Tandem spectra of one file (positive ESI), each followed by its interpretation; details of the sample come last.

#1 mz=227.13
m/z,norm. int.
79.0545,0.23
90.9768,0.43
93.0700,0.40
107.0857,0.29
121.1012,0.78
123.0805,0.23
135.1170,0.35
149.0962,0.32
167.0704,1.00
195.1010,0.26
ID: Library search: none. No formula scored well. By mass alone: 149.0962 C10H13O+, 135.1170 C10H15+, 121.1012 C9H13+, 107.0857 C8H11+, 93.0700 C7H9+, 79.0545 C6H7+. Elutes at 7.3 min.

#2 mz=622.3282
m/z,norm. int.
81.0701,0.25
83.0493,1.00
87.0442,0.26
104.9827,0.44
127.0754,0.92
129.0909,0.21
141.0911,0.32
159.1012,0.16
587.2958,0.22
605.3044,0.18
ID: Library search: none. No formula scored well. By mass alone: 141.0911 C8H13O2+, 129.0909 C7H13O2+, 127.0754 C7H11O2+, 87.0442 C4H7O2+, 83.0493 C5H7O+, 81.0701 C6H9+. Elutes at 7.3 min.

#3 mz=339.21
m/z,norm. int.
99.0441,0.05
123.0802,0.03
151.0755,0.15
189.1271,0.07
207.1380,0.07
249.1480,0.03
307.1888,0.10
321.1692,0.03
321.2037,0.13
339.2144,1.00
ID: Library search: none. No formula scored well. By mass alone: 123.0802 C8H11O+, 99.0441 C5H7O2+. Elutes at 7.3 min.

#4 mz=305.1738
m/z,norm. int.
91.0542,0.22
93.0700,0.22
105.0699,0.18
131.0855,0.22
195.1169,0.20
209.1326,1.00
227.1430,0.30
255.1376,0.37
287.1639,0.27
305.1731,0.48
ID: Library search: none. No formula scored well. By mass alone: 131.0855 C10H11+, 105.0699 C8H9+, 93.0700 C7H9+, 91.0542 C7H7+. Often a marker: 91.0542 (benzyl or tropylium); isomers are possible. Elutes at 7.3 min.

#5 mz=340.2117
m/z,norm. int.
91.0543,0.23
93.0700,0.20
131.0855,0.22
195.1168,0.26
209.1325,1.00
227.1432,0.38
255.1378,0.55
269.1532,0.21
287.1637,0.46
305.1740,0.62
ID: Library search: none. No formula scored well. By mass alone: 131.0855 C10H11+, 93.0700 C7H9+, 91.0543 C7H7+. Often a marker: 91.0543 (benzyl or tropylium); isomers are possible. Elutes at 7.4 min.

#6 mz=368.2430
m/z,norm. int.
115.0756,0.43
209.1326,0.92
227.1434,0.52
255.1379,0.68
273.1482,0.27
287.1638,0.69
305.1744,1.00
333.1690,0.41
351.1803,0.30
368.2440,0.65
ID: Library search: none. No formula scored well. By mass alone: 115.0756 C6H11O2+. Elutes at 7.4 min.

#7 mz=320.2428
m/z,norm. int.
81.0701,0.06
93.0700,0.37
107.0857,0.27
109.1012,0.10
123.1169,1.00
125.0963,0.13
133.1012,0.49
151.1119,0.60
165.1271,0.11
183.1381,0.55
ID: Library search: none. No formula scored well. By mass alone: 109.1012 C8H13+, 107.0857 C8H11+, 93.0700 C7H9+, 81.0701 C6H9+. Elutes at 7.4 min.

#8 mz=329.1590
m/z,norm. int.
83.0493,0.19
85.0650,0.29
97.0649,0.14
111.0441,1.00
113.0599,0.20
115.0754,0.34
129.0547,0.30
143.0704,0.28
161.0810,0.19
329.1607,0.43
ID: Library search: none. No formula scored well. By mass alone: 161.0810 C7H13O4+, 143.0704 C7H11O3+, 129.0547 C6H9O3+, 115.0754 C6H11O2+, 113.0599 C6H9O2+, 111.0441 C6H7O2+, 97.0649 C6H9O+, 85.0650 C5H9O+, 83.0493 C5H7O+. Elutes at 7.5 min.

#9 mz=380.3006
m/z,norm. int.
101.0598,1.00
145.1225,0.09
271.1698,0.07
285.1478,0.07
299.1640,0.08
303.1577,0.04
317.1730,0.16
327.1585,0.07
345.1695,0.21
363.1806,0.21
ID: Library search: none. No formula scored well. By mass alone: 145.1225 C8H17O2+, 101.0598 C5H9O2+. Elutes at 7.6 min.

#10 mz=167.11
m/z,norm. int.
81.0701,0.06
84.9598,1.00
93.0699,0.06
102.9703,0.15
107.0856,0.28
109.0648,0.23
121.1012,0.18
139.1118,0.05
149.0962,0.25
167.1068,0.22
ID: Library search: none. No formula scored well. Elutes at 7.6 min.

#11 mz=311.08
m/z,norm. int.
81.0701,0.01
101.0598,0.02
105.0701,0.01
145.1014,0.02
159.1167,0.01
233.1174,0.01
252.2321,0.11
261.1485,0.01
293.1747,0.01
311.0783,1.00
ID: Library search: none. No formula scored well. By mass alone: 159.1167 C12H15+, 145.1014 C11H13+, 105.0701 C8H9+, 101.0598 C5H9O2+, 81.0701 C6H9+. Elutes at 7.6 min.

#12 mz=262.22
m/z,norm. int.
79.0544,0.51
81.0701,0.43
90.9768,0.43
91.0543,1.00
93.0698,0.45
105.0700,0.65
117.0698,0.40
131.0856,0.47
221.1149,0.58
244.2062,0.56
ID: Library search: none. No formula scored well. Elutes at 7.6 min.

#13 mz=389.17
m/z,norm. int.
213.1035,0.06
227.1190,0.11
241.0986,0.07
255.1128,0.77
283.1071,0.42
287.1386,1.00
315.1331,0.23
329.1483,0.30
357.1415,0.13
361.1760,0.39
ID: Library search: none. No formula scored well. Elutes at 7.8 min.

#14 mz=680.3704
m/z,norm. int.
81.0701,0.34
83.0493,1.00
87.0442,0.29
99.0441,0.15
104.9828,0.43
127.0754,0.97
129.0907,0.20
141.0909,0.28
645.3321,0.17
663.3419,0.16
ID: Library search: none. No formula scored well. By mass alone: 141.0909 C8H13O2+, 127.0754 C7H11O2+, 99.0441 C5H7O2+, 87.0442 C4H7O2+, 83.0493 C5H7O+, 81.0701 C6H9+. Elutes at 8.0 min.

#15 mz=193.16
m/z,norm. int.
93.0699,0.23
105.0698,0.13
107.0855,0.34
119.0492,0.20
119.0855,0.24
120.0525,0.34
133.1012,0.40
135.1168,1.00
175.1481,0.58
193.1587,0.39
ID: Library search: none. No formula scored well. By mass alone: 135.1168 C10H15+, 133.1012 C10H13+, 119.0855 C9H11+, 107.0855 C8H11+, 105.0698 C8H9+, 93.0699 C7H9+. Elutes at 8.0 min.

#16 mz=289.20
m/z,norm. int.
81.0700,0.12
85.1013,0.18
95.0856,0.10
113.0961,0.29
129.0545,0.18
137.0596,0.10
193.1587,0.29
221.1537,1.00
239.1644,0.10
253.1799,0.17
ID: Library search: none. No formula scored well. By mass alone: 129.0545 C6H9O3+, 113.0961 C7H13O+, 95.0856 C7H11+, 85.1013 C6H13+, 81.0700 C6H9+. Elutes at 8.0 min.

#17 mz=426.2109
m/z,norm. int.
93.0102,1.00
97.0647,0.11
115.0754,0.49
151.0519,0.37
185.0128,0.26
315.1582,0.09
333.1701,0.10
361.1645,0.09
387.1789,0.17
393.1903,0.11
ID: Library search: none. No formula scored well. By mass alone: 115.0754 C6H11O2+, 97.0647 C6H9O+. Elutes at 8.0 min.

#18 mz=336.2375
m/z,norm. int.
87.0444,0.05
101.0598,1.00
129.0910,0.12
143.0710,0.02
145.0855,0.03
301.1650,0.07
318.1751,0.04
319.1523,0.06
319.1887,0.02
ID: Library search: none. No formula scored well. By mass alone: 129.0910 C7H13O2+, 101.0598 C5H9O2+, 87.0444 C4H7O2+. Elutes at 8.0 min.

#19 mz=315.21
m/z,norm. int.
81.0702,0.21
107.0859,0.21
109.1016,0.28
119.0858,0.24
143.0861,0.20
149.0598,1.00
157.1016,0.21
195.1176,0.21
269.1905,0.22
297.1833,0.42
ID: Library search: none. No formula scored well. By mass alone: 157.1016 C12H13+, 143.0861 C11H11+, 119.0858 C9H11+, 109.1016 C8H13+, 107.0859 C8H11+, 81.0702 C6H9+. Elutes at 8.1 min.

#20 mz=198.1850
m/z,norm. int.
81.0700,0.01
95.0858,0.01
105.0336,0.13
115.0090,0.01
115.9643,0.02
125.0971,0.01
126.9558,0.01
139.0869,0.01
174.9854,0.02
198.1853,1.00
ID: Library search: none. No formula scored well. By mass alone: 95.0858 C7H11+, 81.0700 C6H9+. Elutes at 8.1 min.

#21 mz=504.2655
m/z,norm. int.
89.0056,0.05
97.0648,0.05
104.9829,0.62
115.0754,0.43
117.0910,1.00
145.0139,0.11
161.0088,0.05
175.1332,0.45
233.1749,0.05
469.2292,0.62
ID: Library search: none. No formula scored well. By mass alone: 117.0910 C6H13O2+, 115.0754 C6H11O2+, 97.0648 C6H9O+. Elutes at 8.2 min.

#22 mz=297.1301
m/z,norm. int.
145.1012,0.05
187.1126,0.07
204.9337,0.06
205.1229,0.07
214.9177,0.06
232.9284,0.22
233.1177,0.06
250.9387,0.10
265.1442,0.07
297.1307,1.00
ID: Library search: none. No formula scored well. By mass alone: 145.1012 C11H13+. Elutes at 8.2 min.

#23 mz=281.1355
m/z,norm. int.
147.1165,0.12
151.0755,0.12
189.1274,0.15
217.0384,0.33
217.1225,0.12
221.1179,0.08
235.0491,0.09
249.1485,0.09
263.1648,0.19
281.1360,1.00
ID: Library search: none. No formula scored well. Elutes at 8.3 min.

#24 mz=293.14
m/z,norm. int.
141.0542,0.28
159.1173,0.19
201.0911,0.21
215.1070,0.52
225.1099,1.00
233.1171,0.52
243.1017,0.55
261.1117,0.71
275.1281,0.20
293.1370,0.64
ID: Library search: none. No formula scored well. By mass alone: 159.1173 C12H15+. Elutes at 8.3 min.

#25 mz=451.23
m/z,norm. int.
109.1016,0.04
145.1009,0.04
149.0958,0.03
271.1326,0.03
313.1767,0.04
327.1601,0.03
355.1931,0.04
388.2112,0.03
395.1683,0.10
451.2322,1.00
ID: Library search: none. No formula scored well. By mass alone: 145.1009 C11H13+, 109.1016 C8H13+. Elutes at 8.3 min.

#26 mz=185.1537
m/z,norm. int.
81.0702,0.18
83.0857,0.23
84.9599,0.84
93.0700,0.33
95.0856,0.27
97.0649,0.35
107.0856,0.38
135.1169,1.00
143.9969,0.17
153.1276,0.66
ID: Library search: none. No formula scored well. By mass alone: 153.1276 C10H17O+, 97.0649 C6H9O+, 95.0856 C7H11+, 83.0857 C6H11+, 81.0702 C6H9+. Elutes at 8.4 min.

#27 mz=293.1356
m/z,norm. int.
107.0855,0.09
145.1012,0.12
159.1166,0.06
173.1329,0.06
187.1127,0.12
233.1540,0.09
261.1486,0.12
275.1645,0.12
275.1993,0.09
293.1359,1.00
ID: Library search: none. No formula scored well. By mass alone: 107.0855 C8H11+. Elutes at 8.4 min.

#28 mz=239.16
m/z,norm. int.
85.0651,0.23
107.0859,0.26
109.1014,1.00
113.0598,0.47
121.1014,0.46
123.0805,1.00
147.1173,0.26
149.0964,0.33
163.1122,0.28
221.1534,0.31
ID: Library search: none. No formula scored well. By mass alone: 147.1173 C11H15+, 107.0859 C8H11+. Elutes at 8.5 min.

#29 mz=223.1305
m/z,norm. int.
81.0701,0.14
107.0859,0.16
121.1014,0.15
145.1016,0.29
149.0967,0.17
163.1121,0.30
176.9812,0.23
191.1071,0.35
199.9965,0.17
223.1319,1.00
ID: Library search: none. No formula scored well. By mass alone: 149.0967 C10H13O+, 81.0701 C6H9+. Elutes at 8.5 min.

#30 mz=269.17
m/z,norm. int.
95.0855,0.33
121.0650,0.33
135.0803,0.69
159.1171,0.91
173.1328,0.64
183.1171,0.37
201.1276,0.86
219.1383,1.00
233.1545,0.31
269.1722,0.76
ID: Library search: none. No formula scored well. By mass alone: 135.0803 C9H11O+, 121.0650 C8H9O+, 95.0855 C7H11+. Elutes at 8.5 min.

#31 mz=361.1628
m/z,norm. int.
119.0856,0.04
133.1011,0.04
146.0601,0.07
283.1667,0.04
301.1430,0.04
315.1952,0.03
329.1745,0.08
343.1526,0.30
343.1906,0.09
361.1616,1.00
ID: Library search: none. No formula scored well. By mass alone: 133.1011 C10H13+, 119.0856 C9H11+. Elutes at 8.5 min.

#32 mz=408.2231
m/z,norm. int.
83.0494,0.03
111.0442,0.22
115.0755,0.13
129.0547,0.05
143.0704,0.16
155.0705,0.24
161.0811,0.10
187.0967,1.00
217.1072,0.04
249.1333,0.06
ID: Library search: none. No formula scored well. By mass alone: 161.0811 C7H13O4+, 155.0705 C8H11O3+, 143.0704 C7H11O3+, 129.0547 C6H9O3+, 115.0755 C6H11O2+, 111.0442 C6H7O2+. Elutes at 8.5 min.

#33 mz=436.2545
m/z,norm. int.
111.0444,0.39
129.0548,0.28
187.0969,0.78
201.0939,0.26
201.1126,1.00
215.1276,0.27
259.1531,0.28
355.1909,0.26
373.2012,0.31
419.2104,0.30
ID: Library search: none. No formula scored well. By mass alone: 129.0548 C6H9O3+, 111.0444 C6H7O2+. Elutes at 8.5 min.

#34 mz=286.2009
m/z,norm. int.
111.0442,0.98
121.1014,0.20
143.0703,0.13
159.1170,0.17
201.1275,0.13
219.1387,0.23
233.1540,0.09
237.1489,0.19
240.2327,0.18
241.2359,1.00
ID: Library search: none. No formula scored well. By mass alone: 143.0703 C7H11O3+, 121.1014 C9H13+, 111.0442 C6H7O2+. Elutes at 8.7 min.

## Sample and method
Source given for the study: environmental samples
Instrument: Q Exactive
Extract: PPL solid phase extraction
Material: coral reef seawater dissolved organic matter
Setting: coral reef
Study: Coral Reef DOM - HRAMP
